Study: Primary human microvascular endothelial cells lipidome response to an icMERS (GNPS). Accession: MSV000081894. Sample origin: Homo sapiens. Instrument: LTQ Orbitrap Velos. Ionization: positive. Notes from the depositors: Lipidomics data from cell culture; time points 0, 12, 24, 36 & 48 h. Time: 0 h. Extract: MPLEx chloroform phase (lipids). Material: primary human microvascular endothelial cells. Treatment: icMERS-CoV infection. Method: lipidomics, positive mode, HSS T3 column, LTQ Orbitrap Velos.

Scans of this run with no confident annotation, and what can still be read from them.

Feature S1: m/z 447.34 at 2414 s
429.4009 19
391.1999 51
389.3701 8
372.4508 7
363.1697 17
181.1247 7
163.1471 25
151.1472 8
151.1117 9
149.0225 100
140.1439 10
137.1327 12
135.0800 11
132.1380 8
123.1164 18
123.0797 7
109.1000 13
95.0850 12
Low-mass fragments fit 163.1471 C12H19+, 151.1472 C11H19+, 151.1117 C10H15O+, 137.1327 C10H17+, 132.1380 C7H18NO+, 123.1164 C9H15+, 109.1000 C8H13+, 95.0850 C7H11+.

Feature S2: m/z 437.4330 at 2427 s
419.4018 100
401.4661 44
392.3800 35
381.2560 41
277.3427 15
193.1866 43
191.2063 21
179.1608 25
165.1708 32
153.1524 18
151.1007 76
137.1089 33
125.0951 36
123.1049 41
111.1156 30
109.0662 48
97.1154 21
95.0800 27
Low-mass fragments fit 111.1156 C8H15+.

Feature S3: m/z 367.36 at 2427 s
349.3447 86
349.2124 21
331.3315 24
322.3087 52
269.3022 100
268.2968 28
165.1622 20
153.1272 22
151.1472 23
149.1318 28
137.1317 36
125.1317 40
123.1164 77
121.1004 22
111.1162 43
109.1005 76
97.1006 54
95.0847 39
Low-mass fragments fit 165.1622 C12H21+, 153.1272 C10H17O+, 151.1472 C11H19+, 149.1318 C11H17+, 137.1317 C10H17+, 125.1317 C9H17+, 123.1164 C9H15+, 121.1004 C9H13+, 111.1162 C8H15+, 109.1005 C8H13+, 97.1006 C7H13+, 95.0847 C7H11+.

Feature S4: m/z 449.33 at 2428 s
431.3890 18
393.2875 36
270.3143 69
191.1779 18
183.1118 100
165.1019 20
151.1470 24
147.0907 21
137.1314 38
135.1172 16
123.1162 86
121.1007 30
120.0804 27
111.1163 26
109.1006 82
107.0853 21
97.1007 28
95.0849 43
Low-mass fragments fit 151.1470 C11H19+, 147.0907 C9H11N2+, 137.1314 C10H17+, 135.1172 C10H15+, 123.1162 C9H15+, 121.1007 C9H13+, 120.0804 C8H10N+, 111.1163 C8H15+, 109.1006 C8H13+, 107.0853 C8H11+, 97.1007 C7H13+, 95.0849 C7H11+. Often a marker: 120.0804 (phenylalanine immonium); isomers are possible.

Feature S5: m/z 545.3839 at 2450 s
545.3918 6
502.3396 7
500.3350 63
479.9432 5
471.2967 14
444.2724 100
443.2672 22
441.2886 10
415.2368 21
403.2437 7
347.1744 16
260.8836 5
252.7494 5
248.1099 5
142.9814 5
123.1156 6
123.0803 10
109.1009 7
Low-mass fragments fit 123.1156 C9H15+, 123.0803 C8H11O+, 109.1009 C8H13+.

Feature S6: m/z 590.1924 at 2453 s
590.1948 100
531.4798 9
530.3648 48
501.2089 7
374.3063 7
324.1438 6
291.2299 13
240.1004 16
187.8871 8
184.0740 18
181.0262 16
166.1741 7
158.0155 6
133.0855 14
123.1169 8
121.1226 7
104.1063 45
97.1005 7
Low-mass fragments fit 133.0855 C6H13O3+, 123.1169 C9H15+, 104.1063 C5H14NO+, 97.1005 C7H13+. Often a marker: 133.0855 (polyethylene glycol unit), 104.1063 (choline); isomers are possible.

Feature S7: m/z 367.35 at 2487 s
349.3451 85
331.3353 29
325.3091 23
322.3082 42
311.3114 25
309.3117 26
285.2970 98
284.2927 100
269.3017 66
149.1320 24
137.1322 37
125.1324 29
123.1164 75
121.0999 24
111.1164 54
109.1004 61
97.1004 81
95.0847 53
Low-mass fragments fit 149.1320 C11H17+, 137.1322 C10H17+, 125.1324 C9H17+, 123.1164 C9H15+, 121.0999 C9H13+, 111.1164 C8H15+, 109.1004 C8H13+, 97.1004 C7H13+, 95.0847 C7H11+.

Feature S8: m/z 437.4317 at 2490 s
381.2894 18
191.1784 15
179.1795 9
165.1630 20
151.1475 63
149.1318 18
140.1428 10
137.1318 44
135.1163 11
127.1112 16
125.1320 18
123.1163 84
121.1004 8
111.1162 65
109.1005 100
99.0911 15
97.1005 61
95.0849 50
Low-mass fragments fit 165.1630 C12H21+, 151.1475 C11H19+, 149.1318 C11H17+, 140.1428 C9H18N+, 137.1318 C10H17+, 135.1163 C10H15+, 125.1320 C9H17+, 123.1163 C9H15+, 121.1004 C9H13+, 111.1162 C8H15+, 109.1005 C8H13+, 99.0911 C5H11N2+, 97.1005 C7H13+, 95.0849 C7H11+.

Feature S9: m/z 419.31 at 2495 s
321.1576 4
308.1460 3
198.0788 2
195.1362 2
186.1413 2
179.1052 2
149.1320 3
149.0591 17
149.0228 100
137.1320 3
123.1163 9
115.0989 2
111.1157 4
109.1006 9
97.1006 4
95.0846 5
Low-mass fragments fit 123.1163 C9H15+, 109.1006 C8H13+.

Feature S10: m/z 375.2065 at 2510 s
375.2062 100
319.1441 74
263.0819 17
No annotation.

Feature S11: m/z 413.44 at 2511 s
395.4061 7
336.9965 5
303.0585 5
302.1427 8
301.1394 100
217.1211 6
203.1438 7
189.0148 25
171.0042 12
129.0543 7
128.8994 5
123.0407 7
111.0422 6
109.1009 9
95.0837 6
Low-mass fragments fit 129.0543 C6H9O3+, 109.1009 C8H13+.

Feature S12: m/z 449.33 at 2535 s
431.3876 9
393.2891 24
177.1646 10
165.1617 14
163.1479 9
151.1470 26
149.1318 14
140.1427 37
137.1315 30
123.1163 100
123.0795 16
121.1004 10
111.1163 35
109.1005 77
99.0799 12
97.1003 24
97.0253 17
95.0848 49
Low-mass fragments fit 163.1479 C12H19+, 151.1470 C11H19+, 149.1318 C11H17+, 140.1427 C9H18N+, 137.1315 C10H17+, 123.1163 C9H15+, 121.1004 C9H13+, 111.1163 C8H15+, 109.1005 C8H13+, 97.1003 C7H13+, 95.0848 C7H11+.

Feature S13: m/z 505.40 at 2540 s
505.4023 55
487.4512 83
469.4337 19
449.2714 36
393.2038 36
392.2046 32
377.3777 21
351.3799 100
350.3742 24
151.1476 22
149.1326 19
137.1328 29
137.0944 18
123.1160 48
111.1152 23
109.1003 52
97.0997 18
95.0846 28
Low-mass fragments fit 151.1476 C11H19+, 149.1326 C11H17+, 137.1328 C10H17+, 123.1160 C9H15+, 109.1003 C8H13+, 97.0997 C7H13+, 95.0846 C7H11+.

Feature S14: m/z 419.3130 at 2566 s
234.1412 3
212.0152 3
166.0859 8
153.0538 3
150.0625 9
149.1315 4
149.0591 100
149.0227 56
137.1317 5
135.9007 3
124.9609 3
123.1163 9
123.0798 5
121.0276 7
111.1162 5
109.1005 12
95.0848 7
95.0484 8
Low-mass fragments fit 123.1163 C9H15+, 111.1162 C8H15+, 109.1005 C8H13+, 95.0848 C7H11+.

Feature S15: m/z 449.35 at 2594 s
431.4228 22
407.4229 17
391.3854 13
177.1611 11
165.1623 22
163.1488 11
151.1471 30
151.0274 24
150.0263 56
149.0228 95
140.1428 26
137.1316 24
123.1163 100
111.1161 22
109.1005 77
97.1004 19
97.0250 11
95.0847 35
Low-mass fragments fit 165.1623 C12H21+, 151.1471 C11H19+, 140.1428 C9H18N+, 137.1316 C10H17+, 123.1163 C9H15+, 111.1161 C8H15+, 109.1005 C8H13+, 97.1004 C7H13+, 95.0847 C7H11+.
